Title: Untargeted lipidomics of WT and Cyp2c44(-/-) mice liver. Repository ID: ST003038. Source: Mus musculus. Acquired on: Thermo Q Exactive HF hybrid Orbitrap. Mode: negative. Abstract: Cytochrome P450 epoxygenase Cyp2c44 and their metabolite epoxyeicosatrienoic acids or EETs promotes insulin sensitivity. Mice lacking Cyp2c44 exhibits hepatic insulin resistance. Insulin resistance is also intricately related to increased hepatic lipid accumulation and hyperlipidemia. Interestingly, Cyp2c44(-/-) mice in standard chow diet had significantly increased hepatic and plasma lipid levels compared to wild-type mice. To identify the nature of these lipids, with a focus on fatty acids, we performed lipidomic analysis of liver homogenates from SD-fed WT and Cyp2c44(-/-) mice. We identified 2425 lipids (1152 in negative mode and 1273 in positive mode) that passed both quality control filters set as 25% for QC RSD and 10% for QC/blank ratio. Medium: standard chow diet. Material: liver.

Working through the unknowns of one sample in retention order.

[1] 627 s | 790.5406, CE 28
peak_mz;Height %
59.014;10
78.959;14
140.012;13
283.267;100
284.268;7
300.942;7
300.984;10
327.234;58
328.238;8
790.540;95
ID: The ion is C45H77NO8P-.

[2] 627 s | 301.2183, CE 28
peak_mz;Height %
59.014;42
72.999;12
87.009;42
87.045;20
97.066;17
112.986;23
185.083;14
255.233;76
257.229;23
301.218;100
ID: The ion is C20H29O2-. This scan alone may not settle the call. The spectrum may be mixed.

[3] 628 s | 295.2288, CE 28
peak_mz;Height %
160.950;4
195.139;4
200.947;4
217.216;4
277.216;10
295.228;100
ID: The ion is C18H31O3-.

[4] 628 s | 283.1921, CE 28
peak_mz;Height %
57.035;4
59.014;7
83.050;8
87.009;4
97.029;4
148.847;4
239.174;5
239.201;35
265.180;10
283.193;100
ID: Ion C16H27O4-, likely [M-H]- of C16H28O4; structure open. Estimated probability 0.88. The spectrum may be mixed.
Assigned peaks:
- 57.035: C3H5O-
- 59.014: C2H3O2-
- 83.050: C5H7O-
- 87.009: C3H3O3-
- 239.201: C15H27O2- (CO2 lost)
- 265.180: C16H25O3- (H2O lost)
- 283.193: C16H27O4- precursor

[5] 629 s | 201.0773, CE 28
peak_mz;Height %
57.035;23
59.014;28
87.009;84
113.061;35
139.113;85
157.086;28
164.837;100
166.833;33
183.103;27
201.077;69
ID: Ion formula probably C9H13O5-. The call may need more than this one scan. Estimated probability 0.71. The spectrum may be mixed.
Assigned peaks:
- 57.035: C3H5O-
- 59.014: C2H3O2-
- 87.009: C3H3O3-
- 113.061: C6H9O2- (C3H4O3 lost)
- 157.086: C8H13O3- (CO2 lost)
- 201.077: C9H13O5- precursor

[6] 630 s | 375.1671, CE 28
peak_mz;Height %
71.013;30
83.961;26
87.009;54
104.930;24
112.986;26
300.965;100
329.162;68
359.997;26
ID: Ion formula probably C17H27O9-. Much of the strong signal is not assigned to this ion. The spectrum may be mixed.

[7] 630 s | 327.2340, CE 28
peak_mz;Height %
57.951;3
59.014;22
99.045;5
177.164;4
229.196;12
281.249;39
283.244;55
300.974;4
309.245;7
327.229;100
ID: Losses from the precursor: CO2 to 283.244. Low-mass fragments fit 99.045 C5H7O2-, 59.014 C2H3O2-. No confident formula. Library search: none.

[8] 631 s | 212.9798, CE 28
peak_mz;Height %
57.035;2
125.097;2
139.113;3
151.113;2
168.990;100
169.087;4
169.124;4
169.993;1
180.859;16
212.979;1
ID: [M-H]- of C4HF7O2; best candidate, uncertain: PFBA, O=C(O)C(F)(F)C(F)(F)C(F)(F)F. Estimated probability 0.58.
Assigned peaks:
- 168.990: C3F7- (CO2 lost)
- 212.979: C4F7O2- precursor
Candidates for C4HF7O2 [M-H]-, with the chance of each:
- PFBA, O=C(O)C(F)(F)C(F)(F)C(F)(F)F, p=0.58
- not listed, p=0.42

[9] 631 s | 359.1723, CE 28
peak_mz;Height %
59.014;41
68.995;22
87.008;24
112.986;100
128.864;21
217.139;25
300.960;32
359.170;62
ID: Low-mass fragments fit 87.008 C3H3O3-, 59.014 C2H3O2-. No confident formula. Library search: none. The spectrum may be mixed.

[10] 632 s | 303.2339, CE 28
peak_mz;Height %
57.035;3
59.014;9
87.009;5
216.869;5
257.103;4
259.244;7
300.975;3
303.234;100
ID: Ion formula probably C20H31O2-. May be an in-source fragment. Estimated probability 0.58.
Assigned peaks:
- 57.035: C3H5O-
- 59.014: C2H3O2-
- 259.244: C19H31- (CO2 lost)
- 303.234: C20H31O2- precursor

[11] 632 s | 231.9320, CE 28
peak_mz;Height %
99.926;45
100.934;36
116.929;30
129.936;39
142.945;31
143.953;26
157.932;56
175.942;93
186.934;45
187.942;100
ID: Reads as inorganic or metal-containing ion. Estimated probability 0.80.

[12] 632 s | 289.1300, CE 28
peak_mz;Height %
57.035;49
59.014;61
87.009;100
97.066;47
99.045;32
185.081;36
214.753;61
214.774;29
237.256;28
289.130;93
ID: Ion formula probably C13H21O7-. Estimated probability 0.73.
Assigned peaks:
- 57.035: C3H5O-
- 59.014: C2H3O2-
- 87.009: C3H3O3-
- 97.066: C6H9O-
- 99.045: C5H7O2-
- 185.081: C9H13O4-
- 289.130: C13H21O7- precursor

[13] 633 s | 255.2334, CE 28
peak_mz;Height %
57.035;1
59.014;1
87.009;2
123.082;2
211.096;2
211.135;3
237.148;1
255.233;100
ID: Ion C16H31O2-, likely [M-H]- of C16H32O2; structure open.

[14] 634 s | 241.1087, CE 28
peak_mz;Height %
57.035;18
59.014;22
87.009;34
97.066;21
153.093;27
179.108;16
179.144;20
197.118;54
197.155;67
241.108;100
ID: Ion formula probably C12H17O5-. Estimated probability 0.83. The spectrum may be mixed.
Assigned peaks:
- 57.035: C3H5O-
- 59.014: C2H3O2-
- 87.009: C3H3O3-
- 97.066: C6H9O-
- 153.093: C9H13O2- (C3H4O3 lost)
- 179.108: C11H15O2- (CH2O3 lost)
- 197.118: C11H17O3- (CO2 lost)
- 241.108: C12H17O5- precursor

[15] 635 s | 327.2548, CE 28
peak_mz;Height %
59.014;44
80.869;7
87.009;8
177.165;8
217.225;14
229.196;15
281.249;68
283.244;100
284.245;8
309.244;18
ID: The ion is C19H35O4-. Estimated probability 1.00. The spectrum may be mixed.
Assigned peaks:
- 59.014: C2H3O2-
- 87.009: C3H3O3-
- 177.165: C13H21-
- 229.196: C17H25- (C2H10O4 lost)
- 281.249: C18H33O2- (CH2O2 lost)
- 309.244: C19H33O3- (H2O lost)

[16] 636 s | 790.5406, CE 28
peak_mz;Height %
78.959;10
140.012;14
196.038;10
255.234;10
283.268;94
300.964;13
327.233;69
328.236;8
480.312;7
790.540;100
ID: The ion is C45H77NO8P-. Estimated probability 0.99.
Assigned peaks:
- 78.959: O3P-
- 140.012: C2H7NO4P-
- 196.038: C5H11NO5P-
- 255.234: C16H31O2-
- 327.233: C22H31O2-
- 790.540: C45H77NO8P- precursor

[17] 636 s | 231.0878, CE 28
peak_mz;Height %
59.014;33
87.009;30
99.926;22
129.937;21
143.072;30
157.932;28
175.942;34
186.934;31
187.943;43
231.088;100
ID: The ion is C10H15O6-.

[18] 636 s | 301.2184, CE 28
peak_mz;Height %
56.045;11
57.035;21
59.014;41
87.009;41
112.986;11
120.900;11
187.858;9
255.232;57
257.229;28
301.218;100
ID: The ion is C20H29O2-. The spectrum may be mixed.

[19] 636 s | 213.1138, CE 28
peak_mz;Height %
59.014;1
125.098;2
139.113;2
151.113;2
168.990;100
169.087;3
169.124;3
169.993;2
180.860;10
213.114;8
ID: Ion formula probably C11H17O4-. Another ion of the same compound would help confirm this. Much of the strong signal is not assigned to this ion. The spectrum may be mixed.

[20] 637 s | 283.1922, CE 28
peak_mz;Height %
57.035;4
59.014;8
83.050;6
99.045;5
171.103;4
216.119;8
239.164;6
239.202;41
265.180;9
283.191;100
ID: Ion C16H27O4-, likely [M-H]- of C16H28O4; structure open. Estimated probability 0.88. The spectrum may be mixed.
Assigned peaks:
- 57.035: C3H5O-
- 59.014: C2H3O2-
- 83.050: C5H7O-
- 99.045: C5H7O2-
- 171.103: C9H15O3-
- 239.202: C15H27O2- (CO2 lost)
- 283.191: C16H27O4- precursor

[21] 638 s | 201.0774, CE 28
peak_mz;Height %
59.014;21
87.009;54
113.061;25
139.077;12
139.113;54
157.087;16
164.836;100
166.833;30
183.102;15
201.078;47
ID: Ion formula probably C9H13O5-. The call may need more than this one scan. The spectrum may be mixed.

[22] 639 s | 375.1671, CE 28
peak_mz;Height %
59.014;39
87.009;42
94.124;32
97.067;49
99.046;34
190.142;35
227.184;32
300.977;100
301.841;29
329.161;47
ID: Ion formula probably C17H27O9-. Much of the strong signal is not assigned to this ion. The spectrum may be mixed.

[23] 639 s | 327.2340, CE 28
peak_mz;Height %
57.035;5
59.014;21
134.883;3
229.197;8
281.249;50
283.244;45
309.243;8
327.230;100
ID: Losses from the precursor: CO2 to 283.244. Low-mass fragments fit 59.014 C2H3O2-, 57.035 C3H5O-. No confident formula. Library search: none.

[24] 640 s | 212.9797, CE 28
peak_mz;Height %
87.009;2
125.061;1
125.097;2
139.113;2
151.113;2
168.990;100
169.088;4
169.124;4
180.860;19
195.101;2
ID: [M-H]- of C4HF7O2; best candidate, uncertain: PFBA, O=C(O)C(F)(F)C(F)(F)C(F)(F)F. Class: Alkyl halides. Estimated probability 0.58.
Assigned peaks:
- 168.990: C3F7- (CO2 lost)
Candidates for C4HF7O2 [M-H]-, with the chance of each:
- PFBA, O=C(O)C(F)(F)C(F)(F)C(F)(F)F, p=0.58
- not listed, p=0.42

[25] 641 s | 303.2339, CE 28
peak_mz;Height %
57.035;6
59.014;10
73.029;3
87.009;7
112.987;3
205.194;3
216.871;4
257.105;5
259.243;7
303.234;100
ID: Ion formula probably C20H31O2-. This scan alone may not settle the call.

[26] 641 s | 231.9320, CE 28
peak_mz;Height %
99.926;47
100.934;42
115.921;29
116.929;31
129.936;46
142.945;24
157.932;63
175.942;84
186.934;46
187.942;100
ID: Reads as inorganic or metal-containing ion. Estimated probability 0.80.

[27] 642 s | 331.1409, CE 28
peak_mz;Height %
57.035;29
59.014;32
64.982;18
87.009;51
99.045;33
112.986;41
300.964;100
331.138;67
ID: Ion formula probably C15H23O8-. This scan alone may not settle the call. The spectrum may be mixed.

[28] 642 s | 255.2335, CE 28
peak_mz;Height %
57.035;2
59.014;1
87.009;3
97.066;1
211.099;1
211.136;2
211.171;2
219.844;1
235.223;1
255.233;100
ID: Ion C16H31O2-, likely [M-H]- of C16H32O2; structure open.

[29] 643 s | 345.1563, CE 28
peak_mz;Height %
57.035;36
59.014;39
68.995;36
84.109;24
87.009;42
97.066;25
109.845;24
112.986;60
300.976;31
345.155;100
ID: Ion formula probably C16H25O8-. This scan alone may not settle the call.

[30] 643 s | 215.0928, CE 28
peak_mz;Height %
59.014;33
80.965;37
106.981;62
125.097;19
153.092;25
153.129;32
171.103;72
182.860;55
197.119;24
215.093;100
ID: The ion is C10H15O5-. The spectrum may be mixed.
